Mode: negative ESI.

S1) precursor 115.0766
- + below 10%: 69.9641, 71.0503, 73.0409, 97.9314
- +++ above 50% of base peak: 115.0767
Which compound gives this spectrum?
Composition C6H11O2-; not identified further. Retention time: 91 s. CE 77.

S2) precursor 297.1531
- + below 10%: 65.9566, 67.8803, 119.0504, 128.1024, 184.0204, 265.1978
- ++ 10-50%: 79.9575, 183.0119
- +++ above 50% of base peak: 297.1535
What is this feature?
[M-H]- of C16H26O3S; a weak lead is 4-decan-3-ylbenzenesulfonic acid, CCCCCCCC(CC)c1ccc(S(=O)(=O)O)cc1 or something close to it. Likely class: Benzene and substituted derivatives. Estimated probability 0.51. Retention time: 91 s. CE 77.
Candidates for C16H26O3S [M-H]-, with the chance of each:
4-decan-3-ylbenzenesulfonic acid, CCCCCCCC(CC)c1ccc(S(=O)(=O)O)cc1, p=0.26
4-decan-5-ylbenzenesulfonic acid, CCCCCC(CCCC)c1ccc(S(=O)(=O)O)cc1, p=0.13
C10-LAS, CCCCCCC(CCC)c1ccc(S(=O)(=O)O)cc1, p=0.10
4-decan-2-ylbenzenesulfonic acid, CCCCCCCCC(C)c1ccc(S(=O)(=O)O)cc1, p=0.09
something else, p=0.42

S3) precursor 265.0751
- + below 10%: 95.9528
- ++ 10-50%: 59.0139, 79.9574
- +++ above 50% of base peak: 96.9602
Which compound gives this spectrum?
Best ion formula, uncertain: C10H17O6S-. Estimated probability 0.72. Retention time: 91 s. CE 77.

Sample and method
Organism: Escherichia coli
Acquired on: Thermo Orbitrap Exploris 240
This injection: material: bacterial cell pellet; dose: 4x MIC; strain: clinical isolate; time: 2 h
Data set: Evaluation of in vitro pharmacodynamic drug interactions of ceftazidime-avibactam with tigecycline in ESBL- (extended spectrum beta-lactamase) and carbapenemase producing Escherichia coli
